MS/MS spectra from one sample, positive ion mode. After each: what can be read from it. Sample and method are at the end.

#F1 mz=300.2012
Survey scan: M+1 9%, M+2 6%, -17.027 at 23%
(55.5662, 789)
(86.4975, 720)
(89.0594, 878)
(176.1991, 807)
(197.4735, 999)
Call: Ion formula probably C12H30NO7+. This ion alone may not settle the call. Some main peaks are unassigned, so the spectrum may be mixed. tR 392 s. Energy setting: 50.

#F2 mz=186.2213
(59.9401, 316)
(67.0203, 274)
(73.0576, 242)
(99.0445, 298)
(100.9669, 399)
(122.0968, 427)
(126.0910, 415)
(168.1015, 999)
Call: Ion formula probably C12H28N+. Some main peaks are unassigned, so the spectrum may be mixed. The spectrum may be mixed. tR 392 s. Energy setting: 50.

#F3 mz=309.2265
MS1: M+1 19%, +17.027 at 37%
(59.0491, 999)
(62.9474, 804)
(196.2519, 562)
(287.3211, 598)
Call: Ion formula probably C15H33O6+. Some main peaks are unassigned, so the spectrum may be mixed. tR 392 s. Energy setting: 50.

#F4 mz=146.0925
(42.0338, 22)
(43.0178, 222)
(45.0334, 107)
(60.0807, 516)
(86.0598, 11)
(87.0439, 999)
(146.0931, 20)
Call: Tentatively 4-guanidinobutanoic acid, NC(N)=NCCCC(=O)O (C5H11N3O2, [M+H]+). The spectrum may be mixed. tR 392 s. Energy setting: 50.
Ranked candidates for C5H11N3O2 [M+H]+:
- 4-guanidinobutanoic acid, NC(N)=NCCCC(=O)O, p=0.63
- something else, p=0.37
Annotated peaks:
- m/z 43.0178 C2H3O+
- m/z 45.0334 C2H5O+
- m/z 60.0807 C3H10N+ loss of C2H2N2O2
- m/z 87.0439 C4H7O2+ loss of CH5N3
- m/z 146.0931 C5H12N3O2+ (precursor)

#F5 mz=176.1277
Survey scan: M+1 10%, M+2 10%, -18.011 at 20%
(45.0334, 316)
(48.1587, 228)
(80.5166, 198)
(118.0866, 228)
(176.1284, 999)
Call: Ion formula C8H18NO3+; adduct and structure open. A better scan would help confirm this. tR 393 s. Energy setting: 50.
Ranked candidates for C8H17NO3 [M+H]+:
- (2-carboxy-3-methoxypropyl)-trimethylazanium, COCC(C[N+](C)(C)C)C(=O)[O-], p=0.29
- something else, p=0.71
Annotated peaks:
- m/z 45.0334 C2H5O+
- m/z 118.0866 C5H12NO2+ loss of C3H6O
- m/z 176.1284 C8H18NO3+ (precursor)

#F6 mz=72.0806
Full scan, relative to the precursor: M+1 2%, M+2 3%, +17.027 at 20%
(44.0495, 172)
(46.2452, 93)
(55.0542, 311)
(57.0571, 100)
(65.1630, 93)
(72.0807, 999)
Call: Ion C4H10N+, likely [M+H]+ of C4H9N; structure open. tR 393 s. Energy setting: 50.
Ranked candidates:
- Pyrrolidine, C1CCNC1 as [M+H]+, p=0.21
- 1-amino-2-methylpropan-2-ol, CC(C)(O)CN as [M+H-H2O]+, p=0.05
- something else, p=0.74
Annotated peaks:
- m/z 44.0495 C2H6N+ loss of C2H4
- m/z 55.0542 C4H7+ loss of NH3
- m/z 72.0807 C4H10N+ (precursor)

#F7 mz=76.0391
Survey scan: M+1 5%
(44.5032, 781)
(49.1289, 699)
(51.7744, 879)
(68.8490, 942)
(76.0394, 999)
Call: Ion formula probably C2H6NO2+. A better scan would help confirm this. Some main peaks are unassigned, so the spectrum may be mixed. tR 393 s. Energy setting: 50.

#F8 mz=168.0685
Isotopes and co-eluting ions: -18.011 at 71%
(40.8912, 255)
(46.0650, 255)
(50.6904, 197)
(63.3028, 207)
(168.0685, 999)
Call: Ion formula C5H14NO3S+; adduct and structure open. A better scan would help confirm this. tR 393 s. Energy setting: 50.

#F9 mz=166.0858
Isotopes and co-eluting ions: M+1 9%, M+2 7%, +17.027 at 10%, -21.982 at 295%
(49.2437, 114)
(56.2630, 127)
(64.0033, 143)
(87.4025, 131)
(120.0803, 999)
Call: Ion C9H12NO2+, likely [M+H]+ of C9H11NO2; structure open. A better scan would help confirm this. tR 393 s. Energy setting: 50.
Ranked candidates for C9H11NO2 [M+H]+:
- Phenylalanine, NC(Cc1ccccc1)C(=O)O, p=0.13
- something else, p=0.87
Annotated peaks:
- m/z 120.0803 C8H10N+ loss of CH2O2

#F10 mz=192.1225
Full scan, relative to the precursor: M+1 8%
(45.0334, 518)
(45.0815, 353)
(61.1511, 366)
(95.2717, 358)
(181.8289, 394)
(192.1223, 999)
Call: Ion formula C8H18NO4+; adduct and structure open. A better scan would help confirm this. tR 393 s. Energy setting: 50.

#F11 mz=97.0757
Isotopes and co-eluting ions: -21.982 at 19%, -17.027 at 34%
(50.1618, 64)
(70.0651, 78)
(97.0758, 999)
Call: Ion formula C5H9N2+; adduct and structure open. A better scan would help confirm this. tR 393 s. Energy setting: 50.
Annotated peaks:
- m/z 70.0651 C4H8N+ loss of HCN
- m/z 97.0758 C5H9N2+ (precursor)

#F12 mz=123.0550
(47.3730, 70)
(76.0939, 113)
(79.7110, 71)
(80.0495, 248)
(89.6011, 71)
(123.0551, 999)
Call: Ion formula C6H7N2O+; adduct and structure open. A better scan would help confirm this. tR 393 s. Energy setting: 50.

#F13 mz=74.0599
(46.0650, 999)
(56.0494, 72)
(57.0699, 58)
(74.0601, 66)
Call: Ion C3H8NO+, likely [M+H]+ of C3H7NO; structure open. The spectrum may be mixed. tR 393 s. Energy setting: 50.
Ranked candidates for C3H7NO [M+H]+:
- Dimethylformamide, CN(C)C=O, p=0.49
- N-Methylacetamide, CNC(C)=O, p=0.11
- something else, p=0.40
Annotated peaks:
- m/z 46.0650 C2H8N+ loss of CO
- m/z 56.0494 C3H6N+ loss of H2O
- m/z 74.0601 C3H8NO+ (precursor)

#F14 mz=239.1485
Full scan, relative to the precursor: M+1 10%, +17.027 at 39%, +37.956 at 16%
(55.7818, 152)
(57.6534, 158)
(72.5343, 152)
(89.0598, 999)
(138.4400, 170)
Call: Ion C10H23O6+, likely [M+H]+ of C10H22O6; structure open. A better scan would help confirm this. tR 394 s. Energy setting: 50.
Ranked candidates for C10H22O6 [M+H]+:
- pentaethylene glycol, OCCOCCOCCOCCOCCO, p=0.45
- something else, p=0.55
Annotated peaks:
- m/z 89.0598 C4H9O2+

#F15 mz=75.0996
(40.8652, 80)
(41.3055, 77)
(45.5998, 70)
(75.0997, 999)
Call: Ion formula C4H12N+; adduct and structure open. The selected precursor is its M+1 isotope peak. tR 394 s. Energy setting: 50.

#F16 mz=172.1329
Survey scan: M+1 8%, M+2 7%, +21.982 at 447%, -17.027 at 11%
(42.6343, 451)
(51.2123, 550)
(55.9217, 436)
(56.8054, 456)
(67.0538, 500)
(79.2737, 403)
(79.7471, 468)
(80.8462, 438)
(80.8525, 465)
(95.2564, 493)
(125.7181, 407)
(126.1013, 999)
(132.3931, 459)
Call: Ion formula C9H18NO2+; adduct and structure open. Some main peaks are unassigned, so the spectrum may be mixed. tR 394 s. Energy setting: 50.

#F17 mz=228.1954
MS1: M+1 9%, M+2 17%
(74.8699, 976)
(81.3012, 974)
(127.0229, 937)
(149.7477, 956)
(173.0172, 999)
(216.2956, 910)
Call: Ion formula probably C13H26NO2+. A better scan would help confirm this. Some main peaks are unassigned, so the spectrum may be mixed. tR 394 s. Energy setting: 50.

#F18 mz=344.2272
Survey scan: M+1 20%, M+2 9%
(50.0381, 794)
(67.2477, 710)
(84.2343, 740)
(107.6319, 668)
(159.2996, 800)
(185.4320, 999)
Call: Ion formula probably C14H34NO8+. A better scan would help confirm this. Some main peaks are unassigned, so the spectrum may be mixed. tR 394 s. Energy setting: 50.

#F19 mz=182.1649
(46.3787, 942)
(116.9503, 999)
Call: Ion formula probably C10H20N3+. A better scan would help confirm this. Some main peaks are unassigned, so the spectrum may be mixed. The spectrum may be mixed. tR 394 s. Energy setting: 50.

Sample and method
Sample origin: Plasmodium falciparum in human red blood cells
Acquired on: Thermo Orbitrap Exploris 240
This injection: dose: 41 µM; strain: PfD7-GFP; health: infected; material: red blood cells; time: 12 h; chromatography: HILIC; Atlantis Premier BEH Z-HILIC (100 x 2.1mm, 1.7um)
Project: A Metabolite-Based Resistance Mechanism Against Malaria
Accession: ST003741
